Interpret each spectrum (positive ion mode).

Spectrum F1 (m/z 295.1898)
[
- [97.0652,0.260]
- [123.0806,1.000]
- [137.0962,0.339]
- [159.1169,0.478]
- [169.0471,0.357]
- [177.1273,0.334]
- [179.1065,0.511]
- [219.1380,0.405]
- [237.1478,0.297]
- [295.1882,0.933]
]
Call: Candidate ion formulas, none certain: C17H27O4+ 0.85. The first would be C17H26O4 as [M+H]+. Assuming C17H27O4+: main product ions: 237.1478 C14H21O3+, 219.1380 C14H19O2+, 179.1065 C11H15O2+, 177.1273 C12H17O+, 159.1169 C12H15+, 97.0652 C6H9O+. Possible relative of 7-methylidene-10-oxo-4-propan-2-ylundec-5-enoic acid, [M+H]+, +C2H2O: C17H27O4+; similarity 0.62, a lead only. RT = 407 s

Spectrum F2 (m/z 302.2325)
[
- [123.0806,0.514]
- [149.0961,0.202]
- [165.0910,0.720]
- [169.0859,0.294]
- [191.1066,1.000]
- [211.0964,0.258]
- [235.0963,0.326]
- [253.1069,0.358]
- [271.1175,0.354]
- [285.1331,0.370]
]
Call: Best ion formula, uncertain: C16H32NO4+. A better scan would help confirm this. Some main peaks are unassigned, so the spectrum may be mixed. RT = 407 s

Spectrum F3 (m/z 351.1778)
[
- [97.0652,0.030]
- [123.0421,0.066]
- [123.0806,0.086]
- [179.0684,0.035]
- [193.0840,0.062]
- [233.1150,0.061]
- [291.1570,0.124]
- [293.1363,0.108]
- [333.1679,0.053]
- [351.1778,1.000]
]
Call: Best ion formula, uncertain: C17H28NaO6+. (p = 0.75). RT = 408 s.
Peaks:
m/z 97.0652 C6H9O+
m/z 123.0421 C5H8NaO2+
m/z 179.0684 C8H12NaO3+
m/z 193.0840 C9H14NaO3+
m/z 233.1150 C12H18NaO3+
m/z 291.1570 C15H24NaO4+
m/z 293.1363 C14H22NaO5+
m/z 333.1679 C17H26NaO5+
m/z 351.1778 precursor

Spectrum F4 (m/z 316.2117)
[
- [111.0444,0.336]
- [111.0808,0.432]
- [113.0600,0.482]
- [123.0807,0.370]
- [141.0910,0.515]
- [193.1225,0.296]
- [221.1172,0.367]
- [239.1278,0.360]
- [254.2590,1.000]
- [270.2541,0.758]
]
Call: Ion C16H30NO5+, likely [M+NH4]+ of C16H26O5; structure open. (p = 0.88). RT = 410 s.
Peaks:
m/z 111.0444 C6H7O2+
m/z 111.0808 C7H11O+
m/z 113.0600 C6H9O2+
m/z 141.0910 C8H13O2+
m/z 221.1172 C13H17O3+
m/z 239.1278 C13H19O4+

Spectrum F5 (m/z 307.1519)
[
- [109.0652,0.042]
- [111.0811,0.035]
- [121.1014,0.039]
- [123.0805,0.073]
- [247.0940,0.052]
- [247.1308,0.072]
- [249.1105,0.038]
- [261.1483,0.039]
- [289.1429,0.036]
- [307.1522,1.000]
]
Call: Ion C15H24NaO5+, likely [M+Na]+ of C15H24O5; structure open. (p = 0.74). RT = 410 s.
Peaks:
m/z 109.0652 C7H9O+
m/z 111.0811 C7H11O+
m/z 247.0940 C12H16NaO4+
m/z 247.1308 C13H20NaO3+
m/z 249.1105 C12H18NaO4+
m/z 261.1483 C14H22NaO3+
m/z 289.1429 C15H22NaO4+
m/z 307.1522 precursor

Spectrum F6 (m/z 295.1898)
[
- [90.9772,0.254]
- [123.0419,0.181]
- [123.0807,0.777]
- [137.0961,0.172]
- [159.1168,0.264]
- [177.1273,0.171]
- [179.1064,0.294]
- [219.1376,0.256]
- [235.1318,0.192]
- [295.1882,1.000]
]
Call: Candidate ion formulas, none certain: C17H27O4+ 0.85. The first would be C17H26O4 as [M+H]+. Assuming C17H27O4+: assigned ions: 219.1376 C14H19O2+, 179.1064 C11H15O2+, 177.1273 C12H17O+, 159.1168 C12H15+. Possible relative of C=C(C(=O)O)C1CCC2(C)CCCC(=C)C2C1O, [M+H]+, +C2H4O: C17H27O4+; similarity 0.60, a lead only. RT = 413 s

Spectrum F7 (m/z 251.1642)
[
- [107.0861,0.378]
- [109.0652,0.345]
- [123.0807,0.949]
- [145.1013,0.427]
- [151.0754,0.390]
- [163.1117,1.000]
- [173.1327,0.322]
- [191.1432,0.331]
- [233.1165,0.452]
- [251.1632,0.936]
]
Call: Ion C15H23O3+, likely [M+H]+ of C15H22O3; structure open. (p = 0.83). RT = 415 s.
Peaks:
m/z 107.0861 C8H11+
m/z 109.0652 C7H9O+
m/z 145.1013 C11H13+
m/z 151.0754 C9H11O2+
m/z 163.1117 C11H15O+
m/z 173.1327 C13H17+
m/z 191.1432 C13H19O+
m/z 251.1632 precursor

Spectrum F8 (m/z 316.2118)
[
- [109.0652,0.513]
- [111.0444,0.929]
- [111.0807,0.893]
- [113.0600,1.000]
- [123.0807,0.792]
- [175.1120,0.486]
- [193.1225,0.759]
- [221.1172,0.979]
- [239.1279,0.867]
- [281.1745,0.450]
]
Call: Ion C16H30NO5+, likely [M+NH4]+ of C16H26O5; structure open. (p = 0.90). RT = 416 s.
Peaks:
m/z 109.0652 C7H9O+
m/z 111.0444 C6H7O2+
m/z 111.0807 C7H11O+
m/z 113.0600 C6H9O2+
m/z 221.1172 C13H17O3+
m/z 239.1279 C13H19O4+
m/z 281.1745 C16H25O4+

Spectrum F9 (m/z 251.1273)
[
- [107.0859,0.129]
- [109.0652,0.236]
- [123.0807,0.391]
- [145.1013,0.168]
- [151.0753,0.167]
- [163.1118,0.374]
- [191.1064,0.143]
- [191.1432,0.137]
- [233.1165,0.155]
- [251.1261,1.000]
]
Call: Best ion formula, uncertain: C12H20NaO4+. (p = 0.53). RT = 416 s.
Peaks:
m/z 107.0859 C8H11+
m/z 109.0652 C7H9O+
m/z 145.1013 C11H13+
m/z 151.0753 C9H11O2+
m/z 163.1118 C11H15O+
m/z 191.1064 C12H15O2+
m/z 233.1165 C12H18NaO3+
m/z 251.1261 precursor

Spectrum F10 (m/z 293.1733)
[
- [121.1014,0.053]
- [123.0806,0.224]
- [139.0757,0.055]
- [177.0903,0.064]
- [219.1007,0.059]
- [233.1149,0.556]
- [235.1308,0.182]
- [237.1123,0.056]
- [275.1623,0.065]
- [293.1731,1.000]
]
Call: Best ion formula, uncertain: C15H26NaO4+. (p = 0.65). RT = 416 s.
Peaks:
m/z 139.0757 C8H11O2+
m/z 177.0903 C9H14NaO2+
m/z 219.1007 C11H16NaO3+
m/z 233.1149 C12H18NaO3+
m/z 235.1308 C12H20NaO3+
m/z 275.1623 C15H24NaO3+
m/z 293.1731 precursor

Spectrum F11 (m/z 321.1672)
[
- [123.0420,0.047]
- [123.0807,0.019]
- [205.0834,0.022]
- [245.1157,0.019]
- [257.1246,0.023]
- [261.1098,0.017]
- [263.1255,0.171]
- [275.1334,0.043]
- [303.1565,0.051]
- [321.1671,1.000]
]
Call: Ion C16H26NaO5+, likely [M+Na]+ of C16H26O5; structure open. (p = 0.89). RT = 418 s.
Peaks:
m/z 123.0420 C5H8NaO2+
m/z 205.0834 C10H14NaO3+
m/z 245.1157 C13H18NaO3+
m/z 261.1098 C13H18NaO4+
m/z 263.1255 C13H20NaO4+
m/z 303.1565 C16H24NaO4+
m/z 321.1671 precursor

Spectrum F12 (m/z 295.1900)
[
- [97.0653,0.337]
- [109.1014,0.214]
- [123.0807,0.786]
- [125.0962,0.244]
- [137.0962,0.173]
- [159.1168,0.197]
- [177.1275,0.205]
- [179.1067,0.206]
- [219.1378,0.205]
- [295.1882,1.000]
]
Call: Candidate ion formulas, none certain: C17H27O4+ 0.82. The first would be C17H26O4 as [M+H]+. Assuming C17H27O4+: peaks explained: 219.1378 C14H19O2+, 179.1067 C11H15O2+, 177.1275 C12H17O+, 159.1168 C12H15+, 125.0962 C8H13O+, 109.1014 C8H13+, 97.0653 C6H9O+. RT = 419 s

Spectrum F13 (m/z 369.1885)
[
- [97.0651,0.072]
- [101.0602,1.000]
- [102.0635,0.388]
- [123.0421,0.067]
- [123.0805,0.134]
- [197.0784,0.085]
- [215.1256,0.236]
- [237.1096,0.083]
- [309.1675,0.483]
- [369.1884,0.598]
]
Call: Ion C17H30NaO7+, likely [M+Na]+ of C17H30O7; structure open. (p = 0.87). RT = 420 s.
Peaks:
m/z 97.0651 C6H9O+
m/z 101.0602 C5H9O2+
m/z 123.0421 C5H8NaO2+
m/z 197.0784 C8H14NaO4+
m/z 215.1256 C9H20NaO4+
m/z 237.1096 C11H18NaO4+
m/z 309.1675 C15H26NaO5+
m/z 369.1884 precursor

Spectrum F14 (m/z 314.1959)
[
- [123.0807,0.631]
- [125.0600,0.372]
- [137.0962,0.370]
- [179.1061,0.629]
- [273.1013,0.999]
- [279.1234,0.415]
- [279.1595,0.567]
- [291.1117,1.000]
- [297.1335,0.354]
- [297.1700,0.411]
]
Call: Best ion formula, uncertain: C16H28NO5+. (p = 0.57). RT = 420 s.
Peaks:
m/z 125.0600 C7H9O2+
m/z 179.1061 C11H15O2+
m/z 279.1595 C16H23O4+
m/z 297.1700 C16H25O5+

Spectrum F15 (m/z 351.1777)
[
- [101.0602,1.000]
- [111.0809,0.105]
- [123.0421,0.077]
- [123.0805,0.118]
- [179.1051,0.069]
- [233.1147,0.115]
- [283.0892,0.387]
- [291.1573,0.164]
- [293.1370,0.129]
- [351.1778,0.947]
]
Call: Best ion formula, uncertain: C17H28NaO6+. (p = 0.64). RT = 421 s.
Peaks:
m/z 101.0602 C5H9O2+
m/z 111.0809 C7H11O+
m/z 123.0421 C5H8NaO2+
m/z 179.1051 C9H16NaO2+
m/z 233.1147 C12H18NaO3+
m/z 291.1573 C15H24NaO4+
m/z 293.1370 C14H22NaO5+
m/z 351.1778 precursor

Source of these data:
Mass spectrometer: Q Exactive
This injection: method: IODA acquisition, positive mode; run type: blank
Data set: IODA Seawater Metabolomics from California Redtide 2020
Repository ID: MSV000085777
